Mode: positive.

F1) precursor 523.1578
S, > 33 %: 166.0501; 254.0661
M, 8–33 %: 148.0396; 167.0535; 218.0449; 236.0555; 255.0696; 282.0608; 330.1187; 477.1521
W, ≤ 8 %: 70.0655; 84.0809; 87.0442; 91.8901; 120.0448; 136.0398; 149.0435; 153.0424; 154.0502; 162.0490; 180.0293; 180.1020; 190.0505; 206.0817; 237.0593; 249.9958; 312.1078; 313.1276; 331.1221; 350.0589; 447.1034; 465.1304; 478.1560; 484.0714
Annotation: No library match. Formula: undetermined. Small ions: 154.0502 C7H8NO3+. RT 179 s.

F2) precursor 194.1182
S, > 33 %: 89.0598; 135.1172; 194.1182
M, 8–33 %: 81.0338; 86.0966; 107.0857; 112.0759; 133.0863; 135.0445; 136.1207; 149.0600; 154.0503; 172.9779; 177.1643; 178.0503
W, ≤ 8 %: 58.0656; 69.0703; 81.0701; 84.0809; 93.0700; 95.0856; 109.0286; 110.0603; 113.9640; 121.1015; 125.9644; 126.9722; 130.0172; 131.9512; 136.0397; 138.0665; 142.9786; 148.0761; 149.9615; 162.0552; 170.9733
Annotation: Ion formula probably C11H16NO2+. RT 180 s.
Assigned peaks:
- 58.0656 = C3H8N+
- 69.0703 = C5H9+
- 81.0338 = C5H5O+
- 81.0701 = C6H9+
- 84.0809 = C5H10N+
- 86.0966 = C5H12N+
- 93.0700 = C7H9+
- 95.0856 = C7H11+
- 107.0857 = C8H11+
- 109.0286 = C6H5O2+
- 112.0759 = C6H10NO+
- 121.1015 = C9H13+
- 135.0445 = C8H7O2+
- 135.1172 = C10H15+
- 136.0397 = C7H6NO2+
- 149.0600 = C9H9O2+
- 194.1182 = C11H16NO2+ precursor

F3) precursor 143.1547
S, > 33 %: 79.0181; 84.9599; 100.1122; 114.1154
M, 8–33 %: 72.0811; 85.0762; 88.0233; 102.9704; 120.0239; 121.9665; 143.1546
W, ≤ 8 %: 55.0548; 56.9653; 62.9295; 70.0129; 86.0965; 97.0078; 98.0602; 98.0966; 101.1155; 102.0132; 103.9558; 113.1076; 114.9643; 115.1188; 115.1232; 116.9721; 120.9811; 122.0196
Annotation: Ion C8H19N2+, likely [M+H]+ of C8H18N2; structure open. RT 181 s.
Assigned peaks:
- 72.0811 = C4H10N+
- 85.0762 = C4H9N2+
- 98.0966 = C6H12N+
- 100.1122 = C6H14N+
- 113.1076 = C6H13N2+
- 143.1546 = C8H19N2+ precursor

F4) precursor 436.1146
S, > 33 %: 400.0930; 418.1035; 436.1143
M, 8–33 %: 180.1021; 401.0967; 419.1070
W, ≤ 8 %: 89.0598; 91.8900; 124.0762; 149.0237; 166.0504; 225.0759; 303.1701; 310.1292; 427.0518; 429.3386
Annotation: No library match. Ranked ion formulas (unconfirmed): C22H18N3O7+ 0.75. The first would be C22H17N3O7 as [M+H]+. Under C22H18N3O7+: assigned ions: 418.1035 C22H16N3O6+, 400.0930 C22H14N3O5+, 149.0237 C8H5O3+, 89.0598 C4H9O2+. Losses from the precursor: H2O to 418.1035, 2 H2O to 400.0930. RT 183 s.

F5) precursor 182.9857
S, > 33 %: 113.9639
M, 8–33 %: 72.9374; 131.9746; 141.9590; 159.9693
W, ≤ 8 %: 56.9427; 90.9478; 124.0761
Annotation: Reads as inorganic or metal-containing ion. RT 185 s.

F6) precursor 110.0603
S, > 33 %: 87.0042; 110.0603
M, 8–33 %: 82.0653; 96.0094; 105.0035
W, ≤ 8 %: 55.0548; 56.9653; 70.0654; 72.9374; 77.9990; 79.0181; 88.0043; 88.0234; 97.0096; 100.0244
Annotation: Ion formula probably C6H8NO+. May be an in-source fragment. Some main peaks are unassigned, so the spectrum may be mixed. RT 189 s.

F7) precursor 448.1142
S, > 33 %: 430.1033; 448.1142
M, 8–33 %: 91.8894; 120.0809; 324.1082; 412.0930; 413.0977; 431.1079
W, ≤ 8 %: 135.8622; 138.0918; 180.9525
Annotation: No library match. Formula: undetermined. Losses from the precursor: H2O to 430.1033, 2 H2O to 412.0930. Small ions: 138.0918 C8H12NO+, 120.0809 C8H10N+. RT 191 s.

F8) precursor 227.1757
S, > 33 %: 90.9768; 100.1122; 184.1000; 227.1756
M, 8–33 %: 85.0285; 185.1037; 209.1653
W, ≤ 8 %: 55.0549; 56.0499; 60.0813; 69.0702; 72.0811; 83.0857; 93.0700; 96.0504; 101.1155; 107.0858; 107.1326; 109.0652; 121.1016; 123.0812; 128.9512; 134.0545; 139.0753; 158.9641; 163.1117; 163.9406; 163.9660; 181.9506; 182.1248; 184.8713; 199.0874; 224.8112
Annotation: Ion formula probably C12H23N2O2+. RT 192 s.

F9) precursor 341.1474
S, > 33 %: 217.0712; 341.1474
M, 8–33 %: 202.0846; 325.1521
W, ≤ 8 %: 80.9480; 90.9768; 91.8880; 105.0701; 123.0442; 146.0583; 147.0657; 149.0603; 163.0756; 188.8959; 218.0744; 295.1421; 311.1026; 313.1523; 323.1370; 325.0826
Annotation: Ion formula probably C17H22N2NaO4+. A better scan would help confirm this. RT 193 s.
Assigned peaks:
- 123.0442 = C7H7O2+
- 146.0583 = C7H9NNaO+
- 147.0657 = C6H11O4+
- 149.0603 = C9H9O2+
- 163.0756 = C10H11O2+
- 202.0846 = C10H13NNaO2+
- 217.0712 = C10H12NNaO3+•
- 295.1421 = C16H20N2NaO2+
- 313.1523 = C16H22N2NaO3+
- 323.1370 = C17H20N2NaO3+
- 341.1474 = C17H22N2NaO4+ precursor

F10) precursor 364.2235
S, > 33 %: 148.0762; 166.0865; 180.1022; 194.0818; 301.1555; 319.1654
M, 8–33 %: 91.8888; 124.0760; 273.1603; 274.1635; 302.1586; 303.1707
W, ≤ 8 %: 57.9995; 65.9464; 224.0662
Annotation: Ion formula probably C19H30N3O4+. This ion alone may not settle the call. RT 193 s.
Assigned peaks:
- 124.0760 = C7H10NO+
- 148.0762 = C9H10NO+
- 166.0865 = C9H12NO2+
- 180.1022 = C10H14NO2+
- 194.0818 = C10H12NO3+
- 224.0662 = C9H10N3O4+
- 273.1603 = C16H21N2O2+
- 301.1555 = C17H21N2O3+
- 303.1707 = C17H23N2O3+
- 319.1654 = C17H23N2O4+

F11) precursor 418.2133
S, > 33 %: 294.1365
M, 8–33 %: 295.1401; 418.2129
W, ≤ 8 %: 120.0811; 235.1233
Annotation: Ion formula probably C20H33N3NaO3S+. This ion alone may not settle the call. RT 194 s.

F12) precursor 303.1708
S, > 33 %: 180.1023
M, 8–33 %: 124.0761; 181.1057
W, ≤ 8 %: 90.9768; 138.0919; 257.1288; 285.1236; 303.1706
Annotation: Ion formula probably C17H23N2O3+. RT 194 s.
Assigned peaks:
- 124.0761 = C7H10NO+
- 180.1023 = C10H14NO2+
- 303.1706 = C17H23N2O3+ precursor

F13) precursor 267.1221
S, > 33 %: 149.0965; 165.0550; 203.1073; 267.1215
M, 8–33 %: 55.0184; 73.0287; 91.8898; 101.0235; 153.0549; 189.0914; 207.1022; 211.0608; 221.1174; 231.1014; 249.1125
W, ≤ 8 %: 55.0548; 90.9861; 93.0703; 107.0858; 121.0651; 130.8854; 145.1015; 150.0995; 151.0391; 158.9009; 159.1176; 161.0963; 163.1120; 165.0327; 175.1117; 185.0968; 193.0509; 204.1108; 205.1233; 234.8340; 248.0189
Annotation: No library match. Ranked ion formulas (unconfirmed): C14H19O5+ 0.88. Under C14H19O5+: main product ions: 249.1125 C14H17O4+, 231.1014 C14H15O3+, 221.1174 C13H17O3+, 211.0608 C10H11O5+, 207.1022 C12H15O3+, 205.1233 C13H17O2+, 203.1073 C13H15O2+, 193.0509 C10H9O4+, 189.0914 C12H13O2+, 185.0968 C13H13O+, 175.1117 C12H15O+, 165.0550 C9H9O3+, 163.1120 C11H15O+, 161.0963 C11H13O+, 159.1176 C12H15+, 153.0549 C8H9O3+, 151.0391 C8H7O3+, 149.0965 C10H13O+, 145.1015 C11H13+, 121.0651 C8H9O+, 107.0858 C8H11+, 101.0235 C4H5O3+, 93.0703 C7H9+, 73.0287 C3H5O2+, 55.0548 C4H7+, 55.0184 C3H3O+. Losses from the precursor: 2 H2O to 231.1014, CH2O2 to 221.1174, C2H4O2 to 207.1022, CH2O2 + H2O to 203.1073. RT 195 s.

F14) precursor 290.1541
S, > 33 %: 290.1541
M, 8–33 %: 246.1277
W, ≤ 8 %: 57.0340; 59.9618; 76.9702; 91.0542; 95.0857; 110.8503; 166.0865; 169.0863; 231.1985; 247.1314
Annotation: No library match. Ranked ion formulas (unconfirmed): C12H24N3O3S+ 0.11. Small ions: 95.0857 C7H11+, 91.0542 C7H7+, 57.0340 C3H5O+. RT 198 s.

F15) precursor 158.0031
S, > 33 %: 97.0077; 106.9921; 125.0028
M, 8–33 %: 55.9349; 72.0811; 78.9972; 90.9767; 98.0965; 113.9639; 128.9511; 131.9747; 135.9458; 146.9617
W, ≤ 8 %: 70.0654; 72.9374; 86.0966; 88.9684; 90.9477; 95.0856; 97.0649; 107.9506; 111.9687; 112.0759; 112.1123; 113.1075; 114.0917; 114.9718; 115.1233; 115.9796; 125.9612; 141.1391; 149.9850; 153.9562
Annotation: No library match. Formula: undetermined. RT 198 s.

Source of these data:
Species: Homo sapiens
MS platform: Q Exactive
Preparation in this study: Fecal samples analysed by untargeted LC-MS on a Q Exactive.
Material: feces
Clinical group: inflammatory bowel disease
Project: IBD Stool Samples Metabolomics
Repository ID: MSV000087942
